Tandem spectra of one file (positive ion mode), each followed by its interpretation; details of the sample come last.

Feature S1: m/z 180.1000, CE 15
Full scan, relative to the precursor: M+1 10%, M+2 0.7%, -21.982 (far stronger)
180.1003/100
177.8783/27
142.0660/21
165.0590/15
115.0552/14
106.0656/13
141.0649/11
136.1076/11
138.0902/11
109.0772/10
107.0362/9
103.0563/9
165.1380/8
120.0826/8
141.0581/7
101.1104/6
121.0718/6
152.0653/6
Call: Precursor loses C2H2O to 138.0902. Small ions: 109.0772 C6H9N2+, 106.0656 C7H8N+. RT = 6.8 min

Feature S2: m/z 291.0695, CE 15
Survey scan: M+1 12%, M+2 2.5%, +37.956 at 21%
159.0275/100 "C5H4N4NaO+"
134.1169/13
220.0203/11
112.9939/10
248.2343/9
136.0759/8 "C8H10NO+"
174.9182/7
165.0727/7
246.8365/7
222.1138/6
151.1461/6
160.0266/5
164.7980/5
280.0735/5
124.0648/5
157.0306/5
248.9849/5
182.0467/5
Call: [M+Na]+ of C10H12N4O5, probably Inosine, O=c1nc[nH]c2c1ncn2C1OC(CO)C(O)C1O. A better scan would help confirm this. RT = 6.8 min.
Possible structures for C10H12N4O5 [M+Na]+ (probability): Inosine, O=c1nc[nH]c2c1ncn2C1OC(CO)C(O)C1O, p=87% | none of these, p=13%

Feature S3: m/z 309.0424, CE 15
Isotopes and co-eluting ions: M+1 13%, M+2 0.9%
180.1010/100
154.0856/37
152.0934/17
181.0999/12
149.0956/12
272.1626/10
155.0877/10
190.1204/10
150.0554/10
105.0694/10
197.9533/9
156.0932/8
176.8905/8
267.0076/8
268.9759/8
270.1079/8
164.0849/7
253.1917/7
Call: Small ions: 105.0694 C8H9+. RT = 6.8 min

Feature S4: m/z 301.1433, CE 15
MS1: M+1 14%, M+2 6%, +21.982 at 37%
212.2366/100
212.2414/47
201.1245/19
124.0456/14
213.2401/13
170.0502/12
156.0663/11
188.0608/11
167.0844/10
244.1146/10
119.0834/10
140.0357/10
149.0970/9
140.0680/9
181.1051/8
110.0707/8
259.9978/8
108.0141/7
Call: Small ions: 149.0970 C10H13O+. RT = 6.9 min

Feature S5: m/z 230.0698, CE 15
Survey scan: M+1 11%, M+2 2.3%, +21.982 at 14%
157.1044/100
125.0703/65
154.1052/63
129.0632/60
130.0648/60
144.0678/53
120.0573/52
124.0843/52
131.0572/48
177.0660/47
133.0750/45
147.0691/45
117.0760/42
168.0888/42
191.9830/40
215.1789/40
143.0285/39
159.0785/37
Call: Not annotated. RT = 6.9 min

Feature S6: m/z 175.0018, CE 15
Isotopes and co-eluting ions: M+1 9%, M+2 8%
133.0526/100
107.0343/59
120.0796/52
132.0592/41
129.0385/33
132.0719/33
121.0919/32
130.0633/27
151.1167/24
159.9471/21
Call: Ion formula probably C5H4KN4O+. Another ion of the same compound would help confirm this. Some main peaks are unassigned, so the spectrum may be mixed. RT = 6.9 min

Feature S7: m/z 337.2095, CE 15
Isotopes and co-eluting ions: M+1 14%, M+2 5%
180.1006/100 "C8H15NNaO2+"
185.0991/38
126.0254/11
314.1937/8
181.0997/7
125.0173/7
170.0725/4
134.0732/4
158.1169/3
127.0295/3
198.1180/3
223.0857/3
181.1091/3
231.1283/3
182.1033/2
281.0544/2
103.0507/2
170.0524/2
Call: Ion formula probably C16H30N2NaO4+. RT = 7.0 min

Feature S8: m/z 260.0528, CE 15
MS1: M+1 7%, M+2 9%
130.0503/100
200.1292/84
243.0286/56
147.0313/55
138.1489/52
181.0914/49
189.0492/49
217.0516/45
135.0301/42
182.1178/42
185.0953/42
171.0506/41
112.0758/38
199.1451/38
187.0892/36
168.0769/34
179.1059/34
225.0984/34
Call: Precursor loses NH3 to 243.0286. Small ions: 130.0503 C5H8NO3+. RT = 7.1 min

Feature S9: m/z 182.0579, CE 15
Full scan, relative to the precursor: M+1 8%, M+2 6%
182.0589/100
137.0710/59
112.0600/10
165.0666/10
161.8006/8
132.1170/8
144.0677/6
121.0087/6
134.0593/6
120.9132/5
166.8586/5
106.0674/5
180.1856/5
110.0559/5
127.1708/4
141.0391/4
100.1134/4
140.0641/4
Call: Ion formula probably C7H13KNO2+. Another ion of the same compound would help confirm this. RT = 7.1 min

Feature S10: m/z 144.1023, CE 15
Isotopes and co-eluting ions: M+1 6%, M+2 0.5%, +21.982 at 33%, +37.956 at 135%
144.1022/100 "C7H14NO2+ precursor"
102.0551/3 "C4H8NO2+ loss of C3H6"
128.0700/1 "C6H10NO2+ loss of CH4"
Call: Ion formula probably C7H14NO2+. A better scan would help confirm this. RT = 7.1 min

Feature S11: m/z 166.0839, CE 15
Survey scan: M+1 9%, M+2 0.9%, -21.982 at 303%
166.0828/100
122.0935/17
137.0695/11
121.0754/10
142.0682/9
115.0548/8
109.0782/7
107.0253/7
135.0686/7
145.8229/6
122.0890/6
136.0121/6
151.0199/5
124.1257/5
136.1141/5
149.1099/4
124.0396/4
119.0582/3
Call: Ion formula probably C7H13NNaO2+. Another ion of the same compound would help confirm this. RT = 7.1 min

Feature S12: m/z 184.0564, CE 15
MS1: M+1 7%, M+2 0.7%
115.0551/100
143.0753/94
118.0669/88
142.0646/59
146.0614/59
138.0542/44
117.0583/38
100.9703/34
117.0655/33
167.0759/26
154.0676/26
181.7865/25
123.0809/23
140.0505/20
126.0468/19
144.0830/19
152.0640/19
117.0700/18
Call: Ion formula probably C6H11NNaO4+. Possibly formed in the source. Some main peaks are unassigned, so the spectrum may be mixed. RT = 7.2 min

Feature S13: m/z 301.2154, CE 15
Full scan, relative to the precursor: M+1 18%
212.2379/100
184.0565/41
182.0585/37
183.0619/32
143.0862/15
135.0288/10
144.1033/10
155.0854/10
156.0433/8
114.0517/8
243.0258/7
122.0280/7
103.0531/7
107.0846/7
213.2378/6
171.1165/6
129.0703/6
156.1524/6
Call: Ion formula probably C20H29O2+. Some main peaks are unassigned, so the spectrum may be mixed. RT = 7.2 min

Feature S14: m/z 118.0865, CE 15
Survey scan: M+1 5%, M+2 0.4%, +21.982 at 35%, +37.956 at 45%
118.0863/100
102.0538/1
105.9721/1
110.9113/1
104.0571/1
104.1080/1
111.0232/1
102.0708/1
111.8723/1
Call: Ion formula probably C5H12NO2+. RT = 7.2 min

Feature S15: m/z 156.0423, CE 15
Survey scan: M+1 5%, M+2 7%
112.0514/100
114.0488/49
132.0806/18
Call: Ion formula probably C3H11NO4P+. RT = 7.3 min

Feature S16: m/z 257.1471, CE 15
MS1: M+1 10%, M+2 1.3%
140.0684/100 "C5H11NNaO2+"
141.0721/6
144.1022/3
Call: Ion formula probably C10H22N2NaO4+. RT = 7.3 min

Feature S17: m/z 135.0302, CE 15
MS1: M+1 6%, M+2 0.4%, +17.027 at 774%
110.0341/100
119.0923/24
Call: The ion is C5H3N4O+. Another ion of the same compound would help confirm this. Some main peaks are unassigned, so the spectrum may be mixed. RT = 7.3 min

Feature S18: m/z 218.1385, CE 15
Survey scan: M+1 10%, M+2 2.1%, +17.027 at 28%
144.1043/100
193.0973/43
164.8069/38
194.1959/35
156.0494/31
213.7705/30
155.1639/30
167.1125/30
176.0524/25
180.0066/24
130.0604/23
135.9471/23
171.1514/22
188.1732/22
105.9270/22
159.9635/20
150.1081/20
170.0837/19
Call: Ion formula probably C10H20NO4+. Some main peaks are unassigned, so the spectrum may be mixed. RT = 7.4 min

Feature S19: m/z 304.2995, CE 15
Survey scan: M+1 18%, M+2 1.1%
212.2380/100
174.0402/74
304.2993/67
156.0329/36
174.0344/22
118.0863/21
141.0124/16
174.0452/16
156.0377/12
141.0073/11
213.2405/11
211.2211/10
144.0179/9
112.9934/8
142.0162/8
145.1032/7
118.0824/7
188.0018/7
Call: [M]+ of C21H38N; a weak lead is Benzododecinium, CCCCCCCCCCCC[N+](C)(C)Cc1ccccc1 or something close to it. Some main peaks are unassigned, so the spectrum may be mixed. RT = 7.4 min

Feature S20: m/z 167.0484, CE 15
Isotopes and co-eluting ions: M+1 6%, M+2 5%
126.0219/100 "C2H8NO3S+ loss of C2H3N"
108.0125/90 "C2H6NO2S+ loss of C2H5NO"
126.0179/53
165.0620/26
150.0234/24
152.0585/20
167.0499/18 "C4H11N2O3S+ precursor"
109.0743/15
108.9972/12
137.0719/11
153.0681/11
103.0862/10 "C4H11N2O+ loss of O2S"
128.0176/9
137.0831/9
149.0363/9
101.0724/8
139.1202/8
109.0010/7
Call: Ion formula probably C4H11N2O3S+. The call may need more than this one scan. RT = 7.6 min

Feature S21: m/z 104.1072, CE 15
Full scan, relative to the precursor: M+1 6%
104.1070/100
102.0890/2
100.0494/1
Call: Ion formula probably C5H14NO+. Possibly formed in the source. RT = 7.6 min

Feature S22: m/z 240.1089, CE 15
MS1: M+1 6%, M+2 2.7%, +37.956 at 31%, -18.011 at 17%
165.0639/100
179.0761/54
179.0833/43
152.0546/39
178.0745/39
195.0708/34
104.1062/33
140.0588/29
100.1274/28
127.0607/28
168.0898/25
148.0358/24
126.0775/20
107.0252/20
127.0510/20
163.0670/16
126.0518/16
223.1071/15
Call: [M+H]+ of C9H13N5O3; best candidate, uncertain: Dihydrobiopterin, CC(O)C(O)C1=Nc2c([nH]c(N)nc2=O)NC1. RT = 7.6 min

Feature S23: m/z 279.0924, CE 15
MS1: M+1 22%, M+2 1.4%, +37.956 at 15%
201.0462/100 "C12H10OP+ loss of C6H6"
279.0915/55 "C18H16OP+ precursor"
202.0498/16
173.0539/13
171.0364/10
154.0811/9
173.0468/6
147.0360/6
174.0535/4
128.0622/4
189.0230/4
121.0411/4
203.0548/3
109.0733/3
153.0681/3
234.1816/2
154.0864/2
129.0681/2
Call: [M+H]+ of C18H15OP; best candidate, uncertain: Triphenylphosphine oxide, O=P(c1ccccc1)(c1ccccc1)c1ccccc1. Class: Benzene and substituted derivatives. A better scan would help confirm this. RT = 7.6 min.
Possible structures for C18H15OP [M+H]+ (probability): Triphenylphosphine oxide, O=P(c1ccccc1)(c1ccccc1)c1ccccc1, p=69% | none of these, p=31%

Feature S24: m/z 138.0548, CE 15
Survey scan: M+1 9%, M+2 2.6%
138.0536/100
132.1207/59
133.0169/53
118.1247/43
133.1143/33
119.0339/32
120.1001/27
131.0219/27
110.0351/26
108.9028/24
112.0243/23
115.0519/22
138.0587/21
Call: Ion formula probably C7H8NO2+. Some main peaks are unassigned, so the spectrum may be mixed. RT = 7.6 min

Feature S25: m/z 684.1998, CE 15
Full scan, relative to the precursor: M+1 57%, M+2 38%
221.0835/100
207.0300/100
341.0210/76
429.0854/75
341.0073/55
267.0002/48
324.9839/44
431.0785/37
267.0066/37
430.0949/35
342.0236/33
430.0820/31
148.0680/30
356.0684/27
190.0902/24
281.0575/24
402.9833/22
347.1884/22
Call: Likely siloxane background ion. A better scan would help confirm this. RT = 7.6 min

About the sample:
Acquired on: Waters SYNAPT G2-S
